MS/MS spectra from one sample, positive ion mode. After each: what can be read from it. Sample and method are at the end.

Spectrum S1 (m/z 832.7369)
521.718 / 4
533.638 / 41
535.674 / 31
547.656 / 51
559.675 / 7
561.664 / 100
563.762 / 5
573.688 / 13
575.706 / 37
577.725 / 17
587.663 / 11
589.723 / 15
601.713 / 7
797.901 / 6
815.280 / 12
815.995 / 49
Ion formula probably C52H98NO6+. Eluted at 69.6 min.

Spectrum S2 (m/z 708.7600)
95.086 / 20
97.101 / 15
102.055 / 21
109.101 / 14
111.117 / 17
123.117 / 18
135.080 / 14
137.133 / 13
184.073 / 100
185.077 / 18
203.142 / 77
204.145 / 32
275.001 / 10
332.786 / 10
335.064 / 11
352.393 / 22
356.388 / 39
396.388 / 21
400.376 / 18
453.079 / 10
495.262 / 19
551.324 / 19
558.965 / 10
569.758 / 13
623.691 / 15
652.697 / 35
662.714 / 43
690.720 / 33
Neutral losses: C4H8 to 652.697. By mass alone: 137.133 C10H17+, 123.117 C9H15+, 111.117 C8H15+, 109.101 C8H13+, 102.055 C4H8NO2+, 97.101 C7H13+, 95.086 C7H11+. Eluted at 69.5 min.

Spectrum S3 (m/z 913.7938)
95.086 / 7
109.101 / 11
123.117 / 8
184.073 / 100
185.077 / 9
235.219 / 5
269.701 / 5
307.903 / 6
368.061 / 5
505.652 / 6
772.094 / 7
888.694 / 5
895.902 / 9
By mass alone: 123.117 C9H15+, 109.101 C8H13+, 95.086 C7H11+. Eluted at 70.1 min.

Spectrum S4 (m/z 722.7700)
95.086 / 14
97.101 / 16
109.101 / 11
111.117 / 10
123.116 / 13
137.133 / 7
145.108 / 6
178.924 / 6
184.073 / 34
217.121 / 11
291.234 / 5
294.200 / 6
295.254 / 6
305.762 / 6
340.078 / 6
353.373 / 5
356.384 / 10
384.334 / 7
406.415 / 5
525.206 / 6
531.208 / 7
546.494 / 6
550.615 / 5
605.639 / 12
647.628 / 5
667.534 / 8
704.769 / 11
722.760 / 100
By mass alone: 145.108 C5H13N4O+, 137.133 C10H17+, 123.116 C9H15+, 111.117 C8H15+, 109.101 C8H13+, 97.101 C7H13+, 95.086 C7H11+. Eluted at 69.9 min.

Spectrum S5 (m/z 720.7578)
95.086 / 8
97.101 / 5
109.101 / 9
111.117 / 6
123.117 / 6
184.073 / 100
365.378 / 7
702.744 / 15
By mass alone: 123.117 C9H15+, 111.117 C8H15+, 109.101 C8H13+, 97.101 C7H13+, 95.086 C7H11+. Eluted at 69.9 min.

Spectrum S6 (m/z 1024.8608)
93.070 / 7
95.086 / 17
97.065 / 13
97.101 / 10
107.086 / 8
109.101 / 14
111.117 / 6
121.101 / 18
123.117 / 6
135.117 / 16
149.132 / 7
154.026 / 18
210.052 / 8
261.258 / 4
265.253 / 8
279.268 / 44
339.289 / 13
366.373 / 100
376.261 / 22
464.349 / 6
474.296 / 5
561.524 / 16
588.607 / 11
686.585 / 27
By mass alone: 149.132 C11H17+, 135.117 C10H15+, 123.117 C9H15+, 121.101 C9H13+, 111.117 C8H15+, 109.101 C8H13+, 107.086 C8H11+, 97.101 C7H13+, 95.086 C7H11+, 93.070 C7H9+. Eluted at 69.6 min.

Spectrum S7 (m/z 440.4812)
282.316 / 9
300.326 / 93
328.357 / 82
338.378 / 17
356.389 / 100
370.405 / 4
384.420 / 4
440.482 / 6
Ion formula probably C29H62NO+. This scan alone may not settle the call. Eluted at 70.0 min.
Peaks: m/z 282.316 C19H40N+ | m/z 300.326 C19H42NO+ | m/z 328.357 C21H46NO+ | m/z 338.378 C23H48N+ | m/z 356.389 C23H50NO+ | m/z 370.405 C24H52NO+ | m/z 384.420 C25H54NO+ | m/z 440.482 C29H62NO+ precursor

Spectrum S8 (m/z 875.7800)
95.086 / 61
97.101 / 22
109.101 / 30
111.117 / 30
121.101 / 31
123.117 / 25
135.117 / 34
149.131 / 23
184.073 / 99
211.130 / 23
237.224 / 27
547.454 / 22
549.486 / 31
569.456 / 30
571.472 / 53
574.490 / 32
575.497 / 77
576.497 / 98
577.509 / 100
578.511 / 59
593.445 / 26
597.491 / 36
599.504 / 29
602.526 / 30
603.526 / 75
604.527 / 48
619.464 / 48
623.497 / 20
By mass alone: 135.117 C10H15+, 123.117 C9H15+, 121.101 C9H13+, 111.117 C8H15+, 109.101 C8H13+, 97.101 C7H13+, 95.086 C7H11+. Eluted at 70.1 min.

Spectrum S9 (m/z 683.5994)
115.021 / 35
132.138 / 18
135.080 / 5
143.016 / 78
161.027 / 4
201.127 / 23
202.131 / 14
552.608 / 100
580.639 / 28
Ion formula probably C42H83O4S+. This scan alone may not settle the call. Eluted at 69.7 min.

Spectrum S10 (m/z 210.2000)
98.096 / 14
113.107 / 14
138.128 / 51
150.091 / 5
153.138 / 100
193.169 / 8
No confident match or formula. Eluted at 69.9 min.

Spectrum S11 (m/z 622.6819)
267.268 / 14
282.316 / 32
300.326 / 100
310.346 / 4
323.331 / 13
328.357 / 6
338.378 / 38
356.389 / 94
Reads as inorganic or metal-containing ion. This scan alone may not settle the call. Eluted at 70.0 min.

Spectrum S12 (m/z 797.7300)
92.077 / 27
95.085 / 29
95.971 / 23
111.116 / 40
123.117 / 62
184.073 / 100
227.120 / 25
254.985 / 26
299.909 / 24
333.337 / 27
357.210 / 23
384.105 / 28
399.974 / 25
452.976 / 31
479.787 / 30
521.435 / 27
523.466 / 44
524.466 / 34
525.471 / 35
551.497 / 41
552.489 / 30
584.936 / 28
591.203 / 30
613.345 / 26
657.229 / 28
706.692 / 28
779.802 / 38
By mass alone: 123.117 C9H15+, 111.116 C8H15+, 95.085 C7H11+. Eluted at 70.0 min.

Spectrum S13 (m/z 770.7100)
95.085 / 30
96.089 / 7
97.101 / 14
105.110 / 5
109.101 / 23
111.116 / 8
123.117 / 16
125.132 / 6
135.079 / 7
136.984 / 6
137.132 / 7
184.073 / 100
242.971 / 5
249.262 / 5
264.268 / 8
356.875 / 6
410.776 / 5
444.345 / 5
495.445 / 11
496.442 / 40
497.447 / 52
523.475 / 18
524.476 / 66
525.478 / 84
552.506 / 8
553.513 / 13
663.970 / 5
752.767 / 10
By mass alone: 137.132 C10H17+, 125.132 C9H17+, 123.117 C9H15+, 111.116 C8H15+, 109.101 C8H13+, 97.101 C7H13+, 95.085 C7H11+. Eluted at 69.7 min.

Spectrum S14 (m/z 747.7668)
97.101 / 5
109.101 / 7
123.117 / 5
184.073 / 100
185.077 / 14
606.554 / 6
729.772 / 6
By mass alone: 109.101 C8H13+, 97.101 C7H13+. Eluted at 69.8 min.

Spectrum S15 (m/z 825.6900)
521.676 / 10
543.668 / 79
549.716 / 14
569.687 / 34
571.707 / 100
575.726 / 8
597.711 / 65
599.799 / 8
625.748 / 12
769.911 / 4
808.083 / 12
The ion is C51H94NaO6+. This scan alone may not settle the call. Eluted at 69.9 min.

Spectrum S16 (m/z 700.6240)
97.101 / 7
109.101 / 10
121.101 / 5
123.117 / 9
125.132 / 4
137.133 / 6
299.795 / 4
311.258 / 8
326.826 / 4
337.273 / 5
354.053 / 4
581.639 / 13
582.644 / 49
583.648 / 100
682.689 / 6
By mass alone: 137.133 C10H17+, 123.117 C9H15+, 121.101 C9H13+, 109.101 C8H13+, 97.101 C7H13+. Eluted at 69.7 min.

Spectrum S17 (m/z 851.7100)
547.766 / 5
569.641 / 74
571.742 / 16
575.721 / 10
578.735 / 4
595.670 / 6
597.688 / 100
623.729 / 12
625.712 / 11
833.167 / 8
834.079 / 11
The ion is C53H96NaO6+. This scan alone may not settle the call. Eluted at 70.0 min.

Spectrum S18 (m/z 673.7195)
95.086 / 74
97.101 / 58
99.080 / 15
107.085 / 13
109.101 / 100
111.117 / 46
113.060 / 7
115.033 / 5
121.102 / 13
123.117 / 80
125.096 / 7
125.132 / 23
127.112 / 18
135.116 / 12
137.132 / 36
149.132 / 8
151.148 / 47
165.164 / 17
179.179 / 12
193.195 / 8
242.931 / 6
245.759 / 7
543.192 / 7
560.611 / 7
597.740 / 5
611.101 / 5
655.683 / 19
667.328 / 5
By mass alone: 165.164 C12H21+, 151.148 C11H19+, 149.132 C11H17+, 137.132 C10H17+, 135.116 C10H15+, 125.132 C9H17+, 123.117 C9H15+, 121.102 C9H13+, 113.060 C6H9O2+, 111.117 C8H15+, 109.101 C8H13+, 107.085 C8H11+, 97.101 C7H13+, 95.086 C7H11+. Candidate ion formulas, none certain: C47H93O+ (93% of fragment height). Eluted at 69.5 min.

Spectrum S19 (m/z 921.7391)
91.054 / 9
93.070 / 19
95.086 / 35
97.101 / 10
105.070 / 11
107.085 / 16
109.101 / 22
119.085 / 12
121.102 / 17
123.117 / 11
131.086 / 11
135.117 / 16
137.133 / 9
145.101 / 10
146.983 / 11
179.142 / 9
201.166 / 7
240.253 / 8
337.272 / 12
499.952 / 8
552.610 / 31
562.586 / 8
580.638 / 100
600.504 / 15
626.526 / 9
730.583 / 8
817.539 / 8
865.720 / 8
By mass alone: 145.101 C11H13+, 137.133 C10H17+, 135.117 C10H15+, 131.086 C10H11+, 123.117 C9H15+, 121.102 C9H13+, 119.085 C9H11+, 109.101 C8H13+, 107.085 C8H11+, 105.070 C8H9+, 97.101 C7H13+, 95.086 C7H11+, 93.070 C7H9+, 91.054 C7H7+. Eluted at 69.6 min.

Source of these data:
Organism or sample type: Homo sapiens
Mass spectrometer: LTQ Orbitrap Velos
Preparation in this study: MPLEx chloroform/methanol extraction of cell monolayers; lipid (organic) phase analysed by LC-MS/MS on an LTQ Orbitrap Velos, positive mode, HSS T3 column.
Treatment: icMERS-CoV infection
Material: primary human airway epithelial cells
Time: 24 h
Method: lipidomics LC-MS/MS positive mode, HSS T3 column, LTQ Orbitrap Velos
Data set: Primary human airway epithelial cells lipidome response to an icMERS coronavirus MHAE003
